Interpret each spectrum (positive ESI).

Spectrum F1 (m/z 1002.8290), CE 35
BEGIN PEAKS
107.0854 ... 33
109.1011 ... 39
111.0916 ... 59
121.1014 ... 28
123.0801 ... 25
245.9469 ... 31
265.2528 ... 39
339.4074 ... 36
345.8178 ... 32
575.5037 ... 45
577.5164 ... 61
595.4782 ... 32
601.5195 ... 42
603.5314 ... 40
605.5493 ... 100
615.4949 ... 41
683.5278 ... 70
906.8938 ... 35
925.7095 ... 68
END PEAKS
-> Low-mass fragments fit 123.0801 C8H11O+, 111.0916 C6H11N2+, 109.1011 C8H13+, 107.0854 C8H11+. No confident formula. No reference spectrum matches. Retention time: 612 s.

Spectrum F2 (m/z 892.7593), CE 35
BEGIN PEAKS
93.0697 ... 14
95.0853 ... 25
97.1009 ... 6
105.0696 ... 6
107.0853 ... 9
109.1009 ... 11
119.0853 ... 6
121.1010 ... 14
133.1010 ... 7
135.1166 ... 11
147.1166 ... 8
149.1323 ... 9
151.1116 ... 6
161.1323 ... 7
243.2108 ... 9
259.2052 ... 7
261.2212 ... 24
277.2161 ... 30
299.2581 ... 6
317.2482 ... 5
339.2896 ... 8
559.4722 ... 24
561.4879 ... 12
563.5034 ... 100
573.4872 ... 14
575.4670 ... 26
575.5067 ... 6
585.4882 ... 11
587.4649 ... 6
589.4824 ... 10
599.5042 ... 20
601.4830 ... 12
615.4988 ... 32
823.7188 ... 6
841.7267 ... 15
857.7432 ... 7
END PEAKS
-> Likely formula C54H98O8 ([M+NH4]+, ion C54H102NO8+). Confidence 0.88. Retention time: 612 s.
Assigned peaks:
93.0697: C7H9+
95.0853: C7H11+
97.1009: C7H13+
105.0696: C8H9+
107.0853: C8H11+
109.1009: C8H13+
119.0853: C9H11+
147.1166: C11H15+
149.1323: C11H17+
151.1116: C10H15O+
161.1323: C12H17+
243.2108: C18H27+
259.2052: C18H27O+
261.2212: C18H29O+
277.2161: C18H29O2+
299.2581: C18H35O3+
317.2482: C21H33O2+
339.2896: C21H39O3+
559.4722: C36H63O4+
561.4879: C36H65O4+
563.5034: C36H67O4+
573.4872: C37H65O4+
575.4670: C36H63O5+
589.4824: C37H65O5+

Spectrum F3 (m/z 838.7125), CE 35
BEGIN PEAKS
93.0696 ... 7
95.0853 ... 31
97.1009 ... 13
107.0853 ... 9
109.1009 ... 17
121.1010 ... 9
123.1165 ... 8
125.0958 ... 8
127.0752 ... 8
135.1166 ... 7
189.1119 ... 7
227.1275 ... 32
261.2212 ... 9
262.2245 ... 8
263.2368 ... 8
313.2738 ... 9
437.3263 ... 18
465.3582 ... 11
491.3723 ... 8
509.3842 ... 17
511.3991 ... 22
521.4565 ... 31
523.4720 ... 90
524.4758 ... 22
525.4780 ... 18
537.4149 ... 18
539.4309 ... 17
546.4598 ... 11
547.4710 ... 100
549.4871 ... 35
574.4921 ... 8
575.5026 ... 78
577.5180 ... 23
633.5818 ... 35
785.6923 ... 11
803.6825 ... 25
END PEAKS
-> Best ion formula, uncertain: C50H96NO8+. This ion alone may not settle the call. Confidence 0.76. The spectrum may be mixed. Retention time: 611 s.
Assigned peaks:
93.0696: C7H9+
95.0853: C7H11+
97.1009: C7H13+
107.0853: C8H11+
109.1009: C8H13+
123.1165: C9H15+
125.0958: C8H13O+
127.0752: C7H11O2+
189.1119: C9H17O4+
227.1275: C12H19O4+
261.2212: C18H29O+
263.2368: C18H31O+
313.2738: C19H37O3+
437.3263: C26H45O5+
465.3582: C28H49O5+
509.3842: C30H53O6+
511.3991: C30H55O6+
521.4565: C33H61O4+
523.4720: C33H63O4+
537.4149: C32H57O6+
539.4309: C32H59O6+
547.4710: C35H63O4+
549.4871: C35H65O4+
575.5026: C37H67O4+
577.5180: C37H69O4+
633.5818: C41H77O4+

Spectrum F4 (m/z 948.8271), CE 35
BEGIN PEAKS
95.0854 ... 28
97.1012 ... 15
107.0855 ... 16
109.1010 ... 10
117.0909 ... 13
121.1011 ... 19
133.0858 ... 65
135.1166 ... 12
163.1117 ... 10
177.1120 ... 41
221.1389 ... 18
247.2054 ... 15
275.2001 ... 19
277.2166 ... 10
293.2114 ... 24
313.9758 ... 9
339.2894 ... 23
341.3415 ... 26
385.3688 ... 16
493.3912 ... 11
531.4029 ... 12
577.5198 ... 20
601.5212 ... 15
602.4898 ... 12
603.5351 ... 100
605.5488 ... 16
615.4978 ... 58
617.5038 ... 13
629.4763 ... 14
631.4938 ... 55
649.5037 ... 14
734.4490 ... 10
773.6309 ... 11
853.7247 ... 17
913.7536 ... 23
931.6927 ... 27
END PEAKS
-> Low-mass fragments fit 163.1117 C11H15O+, 117.0909 C6H13O2+, 109.1010 C8H13+, 107.0855 C8H11+, 97.1012 C7H13+, 95.0854 C7H11+. No confident formula. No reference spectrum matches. Retention time: 612 s.

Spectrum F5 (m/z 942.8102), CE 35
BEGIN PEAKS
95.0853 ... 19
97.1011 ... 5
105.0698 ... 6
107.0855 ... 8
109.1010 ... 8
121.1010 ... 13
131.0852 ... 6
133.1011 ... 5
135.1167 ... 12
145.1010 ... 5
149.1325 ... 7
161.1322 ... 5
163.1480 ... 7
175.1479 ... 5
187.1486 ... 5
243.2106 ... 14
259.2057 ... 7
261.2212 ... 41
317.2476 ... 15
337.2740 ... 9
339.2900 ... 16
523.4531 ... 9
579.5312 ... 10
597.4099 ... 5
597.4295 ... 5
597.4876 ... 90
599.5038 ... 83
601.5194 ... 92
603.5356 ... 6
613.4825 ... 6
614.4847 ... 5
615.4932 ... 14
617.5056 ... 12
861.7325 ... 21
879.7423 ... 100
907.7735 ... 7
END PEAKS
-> Likely formula C59H104O7 ([M+NH4]+, ion C59H108NO7+). Confidence 0.82. Retention time: 613 s.
Assigned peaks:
95.0853: C7H11+
97.1011: C7H13+
105.0698: C8H9+
107.0855: C8H11+
109.1010: C8H13+
131.0852: C10H11+
145.1010: C11H13+
149.1325: C11H17+
161.1322: C12H17+
163.1480: C12H19+
175.1479: C13H19+
187.1486: C14H19+
243.2106: C18H27+
259.2057: C18H27O+
261.2212: C18H29O+
317.2476: C21H33O2+
337.2740: C21H37O3+
339.2900: C21H39O3+
579.5312: C37H71O4+
597.4876: C39H65O4+
599.5038: C39H67O4+
601.5194: C39H69O4+
603.5356: C39H71O4+
613.4825: C39H65O5+
861.7325: C57H97O5+ (C2H11NO2 lost)
879.7423: C57H99O6+ (C2H9NO lost)
907.7735: C59H103O6+ (H2O + NH3 lost)

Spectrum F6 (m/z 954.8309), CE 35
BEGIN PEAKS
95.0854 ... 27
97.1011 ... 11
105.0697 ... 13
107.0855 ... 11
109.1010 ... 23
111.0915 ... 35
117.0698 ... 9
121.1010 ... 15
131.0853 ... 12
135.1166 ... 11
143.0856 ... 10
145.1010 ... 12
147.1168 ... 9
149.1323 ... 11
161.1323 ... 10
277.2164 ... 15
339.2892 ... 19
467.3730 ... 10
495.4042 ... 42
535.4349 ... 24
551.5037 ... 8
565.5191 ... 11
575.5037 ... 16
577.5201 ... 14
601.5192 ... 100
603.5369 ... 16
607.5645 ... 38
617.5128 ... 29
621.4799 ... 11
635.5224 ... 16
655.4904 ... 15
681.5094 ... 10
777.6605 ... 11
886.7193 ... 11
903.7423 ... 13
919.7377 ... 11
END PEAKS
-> Low-mass fragments fit 161.1323 C12H17+, 149.1323 C11H17+, 147.1168 C11H15+, 145.1010 C11H13+, 143.0856 C11H11+, 131.0853 C10H11+, 117.0698 C9H9+, 111.0915 C6H11N2+, 109.1010 C8H13+, 107.0855 C8H11+, 105.0697 C8H9+, 97.1011 C7H13+, 95.0854 C7H11+. No confident formula. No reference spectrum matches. The spectrum may be mixed. Retention time: 610 s.

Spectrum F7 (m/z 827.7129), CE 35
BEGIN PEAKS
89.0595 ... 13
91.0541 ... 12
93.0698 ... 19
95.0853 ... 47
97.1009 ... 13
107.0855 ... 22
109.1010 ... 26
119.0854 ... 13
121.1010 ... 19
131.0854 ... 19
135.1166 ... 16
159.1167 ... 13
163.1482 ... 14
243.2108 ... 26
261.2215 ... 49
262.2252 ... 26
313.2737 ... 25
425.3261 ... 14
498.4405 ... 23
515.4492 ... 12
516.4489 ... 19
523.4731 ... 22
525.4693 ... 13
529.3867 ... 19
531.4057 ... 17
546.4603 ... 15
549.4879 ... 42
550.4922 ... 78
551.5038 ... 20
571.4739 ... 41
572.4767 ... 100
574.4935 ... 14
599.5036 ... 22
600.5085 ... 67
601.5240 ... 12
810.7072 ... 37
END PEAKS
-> Likely formula C53H94O6 ([M+H]+, ion C53H95O6+). Confidence 0.79. Retention time: 611 s.
Assigned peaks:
91.0541: C7H7+
93.0698: C7H9+
95.0853: C7H11+
97.1009: C7H13+
107.0855: C8H11+
109.1010: C8H13+
119.0854: C9H11+
131.0854: C10H11+
159.1167: C12H15+
163.1482: C12H19+
243.2108: C18H27+
261.2215: C18H29O+
313.2737: C19H37O3+
425.3261: C25H45O5+
498.4405: C34H58O2+•
523.4731: C33H63O4+
529.3867: C33H53O5+
531.4057: C33H55O5+
549.4879: C35H65O4+
551.5038: C35H67O4+
572.4767: C37H64O4+•
574.4935: C37H66O4+•
599.5036: C39H67O4+
600.5085: C39H68O4+•
810.7072: C53H94O5+•

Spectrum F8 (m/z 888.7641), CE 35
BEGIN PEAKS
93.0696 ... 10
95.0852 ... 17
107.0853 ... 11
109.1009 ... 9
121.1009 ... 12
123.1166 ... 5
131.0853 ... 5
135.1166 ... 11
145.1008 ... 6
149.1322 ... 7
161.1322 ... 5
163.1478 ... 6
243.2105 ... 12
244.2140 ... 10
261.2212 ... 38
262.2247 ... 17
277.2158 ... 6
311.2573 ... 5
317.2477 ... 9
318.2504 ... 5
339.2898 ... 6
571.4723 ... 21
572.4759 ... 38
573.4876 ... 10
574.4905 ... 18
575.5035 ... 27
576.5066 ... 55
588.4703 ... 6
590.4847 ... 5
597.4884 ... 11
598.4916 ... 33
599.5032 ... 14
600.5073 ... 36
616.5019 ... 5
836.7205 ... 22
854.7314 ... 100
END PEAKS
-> Best ion formula, uncertain: C55H102NO7+. Retention time: 610 s.
Assigned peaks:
93.0696: C7H9+
95.0852: C7H11+
107.0853: C8H11+
109.1009: C8H13+
123.1166: C9H15+
131.0853: C10H11+
145.1008: C11H13+
149.1322: C11H17+
161.1322: C12H17+
163.1478: C12H19+
243.2105: C18H27+
261.2212: C18H29O+
277.2158: C18H29O2+
311.2573: C19H35O3+
317.2477: C21H33O2+
339.2898: C21H39O3+
571.4723: C37H63O4+
573.4876: C37H65O4+
575.5035: C37H67O4+
599.5032: C39H67O4+
600.5073: C39H68O4+•
836.7205: C55H96O5+•
854.7314: C55H98O6+•

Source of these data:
Organism: Homo sapiens
Instrument: Obitrap ID-X Tribrid
Run details: clinical group: deceased body donor; time: 872 days post-mortem; material: tibial bone; decomposition stage: Skeletonised; method: reversed-phase C18, positive ESI, lipidomics
Project: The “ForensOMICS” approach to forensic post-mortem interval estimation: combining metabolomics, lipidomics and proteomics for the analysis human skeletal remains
